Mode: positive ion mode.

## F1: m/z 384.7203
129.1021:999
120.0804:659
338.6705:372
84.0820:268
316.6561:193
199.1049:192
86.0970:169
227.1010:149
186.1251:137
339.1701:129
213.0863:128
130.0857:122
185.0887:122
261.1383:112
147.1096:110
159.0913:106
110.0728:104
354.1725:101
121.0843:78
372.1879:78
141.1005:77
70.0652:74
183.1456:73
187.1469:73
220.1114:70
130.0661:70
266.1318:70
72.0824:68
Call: Small ions: 159.0913 C10H11N2+, 120.0804 C8H10N+, 86.0970 C5H12N+, 70.0652 C4H8N+. Commonly read as 120.0804 (phenylalanine immonium), 86.0970 (leucine or isoleucine immonium), though other structures fit. Observed at 235 s.

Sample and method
Source given for the study: food metagenome
Mass spectrometer: maXis
Material: ground meat
Method: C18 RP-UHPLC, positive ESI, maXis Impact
Extract: ethanol-water (19:1)
Strain: conventional ground beef
Title: Sytem wide MS class 2018 Food group 1 meat
